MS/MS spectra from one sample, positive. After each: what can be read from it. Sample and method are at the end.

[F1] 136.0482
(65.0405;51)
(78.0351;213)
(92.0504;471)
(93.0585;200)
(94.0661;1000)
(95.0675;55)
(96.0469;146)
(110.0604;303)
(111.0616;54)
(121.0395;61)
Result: No confident formula. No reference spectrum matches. Eluted at 0.3 min.

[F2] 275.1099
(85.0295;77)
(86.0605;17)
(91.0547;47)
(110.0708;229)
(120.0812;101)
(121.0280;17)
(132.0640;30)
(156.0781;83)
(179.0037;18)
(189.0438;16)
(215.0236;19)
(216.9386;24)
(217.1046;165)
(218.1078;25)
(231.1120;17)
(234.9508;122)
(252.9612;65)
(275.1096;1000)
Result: Low-mass fragments fit 110.0708 C5H8N3+, 91.0547 C7H7+. Commonly read as 110.0708 (histidine immonium), 91.0547 (benzyl or tropylium), though other structures fit. No confident formula. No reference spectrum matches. Eluted at 0.8 min.

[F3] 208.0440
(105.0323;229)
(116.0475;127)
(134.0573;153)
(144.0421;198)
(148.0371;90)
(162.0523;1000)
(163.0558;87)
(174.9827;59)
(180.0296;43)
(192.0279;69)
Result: Ranked ion formulas (unconfirmed): C6H10NO7+, score 0.23. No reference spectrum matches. Eluted at 1.5 min.

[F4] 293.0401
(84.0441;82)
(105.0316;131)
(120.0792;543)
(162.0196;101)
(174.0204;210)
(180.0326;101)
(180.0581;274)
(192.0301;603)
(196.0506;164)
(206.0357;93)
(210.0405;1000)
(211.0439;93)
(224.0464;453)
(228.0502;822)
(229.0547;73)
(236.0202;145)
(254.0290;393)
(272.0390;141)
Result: Low-mass fragments fit 84.0441 C4H6NO+. No confident formula. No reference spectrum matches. Eluted at 1.6 min.

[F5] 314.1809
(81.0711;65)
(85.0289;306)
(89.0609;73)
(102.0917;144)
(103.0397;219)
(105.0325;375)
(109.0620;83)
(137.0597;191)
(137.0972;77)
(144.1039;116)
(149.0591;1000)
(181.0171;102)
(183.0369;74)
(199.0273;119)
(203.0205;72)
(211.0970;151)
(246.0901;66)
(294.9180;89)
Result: Best ion formula, uncertain: C12H28NO8+. This ion alone may not settle the call. Confidence 0.76. Eluted at 2.3 min.
Annotated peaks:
211.0970 = C11H15O4+
149.0591 = C9H9O2+
137.0972 = C9H13O+
137.0597 = C8H9O2+
103.0397 = C4H7O3+
85.0289 = C4H5O2+

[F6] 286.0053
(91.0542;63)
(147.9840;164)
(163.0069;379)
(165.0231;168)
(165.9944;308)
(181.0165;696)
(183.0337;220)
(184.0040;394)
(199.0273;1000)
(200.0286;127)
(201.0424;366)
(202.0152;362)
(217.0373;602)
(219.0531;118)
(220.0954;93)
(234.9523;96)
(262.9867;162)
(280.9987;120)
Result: Reads as calcium adduct ion (CaC9H12NO5S+). Confidence 0.56. Eluted at 2.3 min.

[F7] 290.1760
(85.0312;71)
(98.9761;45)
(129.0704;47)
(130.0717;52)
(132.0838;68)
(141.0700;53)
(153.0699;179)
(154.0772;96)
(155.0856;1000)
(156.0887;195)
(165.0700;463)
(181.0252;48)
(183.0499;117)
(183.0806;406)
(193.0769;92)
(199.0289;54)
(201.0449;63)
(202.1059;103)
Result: Best ion formula, uncertain: C17H24NO3+. This scan alone may not settle the call. Much of the strong signal is not assigned to this ion. Eluted at 2.5 min.

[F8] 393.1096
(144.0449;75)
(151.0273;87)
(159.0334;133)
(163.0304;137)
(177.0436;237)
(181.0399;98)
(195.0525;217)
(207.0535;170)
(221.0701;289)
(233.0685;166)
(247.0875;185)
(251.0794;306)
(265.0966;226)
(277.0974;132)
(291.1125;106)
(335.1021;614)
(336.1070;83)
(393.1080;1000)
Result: Likely metal adduct ion. Confidence 0.66. Eluted at 2.7 min.

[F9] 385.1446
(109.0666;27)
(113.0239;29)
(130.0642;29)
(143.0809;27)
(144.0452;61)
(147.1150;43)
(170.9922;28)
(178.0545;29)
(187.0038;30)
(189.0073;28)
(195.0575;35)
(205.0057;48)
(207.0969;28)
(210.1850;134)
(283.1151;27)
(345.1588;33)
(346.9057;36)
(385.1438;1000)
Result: Low-mass fragments fit 143.0809 C6H11N2O2+, 113.0239 C5H5O3+. No confident formula. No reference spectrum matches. Eluted at 2.7 min.

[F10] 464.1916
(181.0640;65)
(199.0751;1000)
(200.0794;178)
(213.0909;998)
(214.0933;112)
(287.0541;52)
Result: Composition C23H30NO9+; not identified further. This scan alone may not settle the call. Confidence 0.94. Eluted at 2.9 min.
Annotated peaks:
287.0541 = C15H11O6+
213.0909 = C14H13O2+
199.0751 = C13H11O2+
181.0640 = C13H9O+

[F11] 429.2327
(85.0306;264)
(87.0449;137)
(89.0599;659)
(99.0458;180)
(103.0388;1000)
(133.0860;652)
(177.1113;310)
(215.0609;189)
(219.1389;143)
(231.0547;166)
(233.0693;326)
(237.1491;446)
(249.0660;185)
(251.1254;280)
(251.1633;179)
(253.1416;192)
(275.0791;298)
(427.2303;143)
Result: Best ion formula, uncertain: C18H37O11+. Eluted at 3.0 min.

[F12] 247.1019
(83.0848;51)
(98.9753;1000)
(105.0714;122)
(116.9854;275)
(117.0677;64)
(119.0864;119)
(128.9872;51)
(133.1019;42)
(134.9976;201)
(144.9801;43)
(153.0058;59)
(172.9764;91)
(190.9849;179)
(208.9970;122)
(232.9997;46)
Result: Low-mass fragments fit 119.0864 C9H11+. No confident formula. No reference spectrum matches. Eluted at 4.5 min.

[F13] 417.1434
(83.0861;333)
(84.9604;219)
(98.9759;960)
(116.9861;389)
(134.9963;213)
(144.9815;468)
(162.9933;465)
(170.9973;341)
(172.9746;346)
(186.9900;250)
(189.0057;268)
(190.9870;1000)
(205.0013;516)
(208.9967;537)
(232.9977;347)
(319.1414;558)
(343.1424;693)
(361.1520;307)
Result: Likely metal adduct ion. Confidence 0.66. Eluted at 4.5 min.

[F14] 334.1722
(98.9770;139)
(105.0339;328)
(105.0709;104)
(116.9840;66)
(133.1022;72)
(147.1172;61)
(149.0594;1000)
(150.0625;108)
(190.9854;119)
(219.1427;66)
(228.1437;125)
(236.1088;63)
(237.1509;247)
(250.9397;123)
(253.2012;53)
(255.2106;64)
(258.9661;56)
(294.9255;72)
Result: Low-mass fragments fit 147.1172 C11H15+. Ranked ion formulas (unconfirmed): C18H22F2N3O+, score 0.09. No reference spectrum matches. Eluted at 4.8 min.

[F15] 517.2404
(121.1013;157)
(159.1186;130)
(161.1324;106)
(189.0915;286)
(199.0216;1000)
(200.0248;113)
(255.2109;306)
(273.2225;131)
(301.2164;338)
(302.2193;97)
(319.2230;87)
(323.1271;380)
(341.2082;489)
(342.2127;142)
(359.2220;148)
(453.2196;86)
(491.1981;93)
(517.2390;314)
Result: Likely formula C26H38O9 ([M+Na]+, ion C26H38NaO9+). This ion alone may not settle the call. Confidence 0.75. Eluted at 5.0 min.
Annotated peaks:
517.2390 = C26H38NaO9+ precursor
359.2220 = C22H31O4+
341.2082 = C20H30NaO3+
323.1271 = C18H20NaO4+
319.2230 = C18H32NaO3+
301.2164 = C20H29O2+
273.2225 = C19H29O+
255.2109 = C19H27+
199.0216 = C6H8NaO6+
189.0915 = C12H13O2+
161.1324 = C12H17+
121.1013 = C9H13+

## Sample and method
Species: Homo sapiens
MS platform: impact
Preparation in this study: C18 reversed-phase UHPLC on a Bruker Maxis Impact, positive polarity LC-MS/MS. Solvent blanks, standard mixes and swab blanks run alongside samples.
Clinical group: non-type 1 diabetes
Material: Urine
Method: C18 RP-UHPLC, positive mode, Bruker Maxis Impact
Title: SEED - Disease-associated microbial species, for disease diagnosis and preventionof Type I diabetes
Keywords: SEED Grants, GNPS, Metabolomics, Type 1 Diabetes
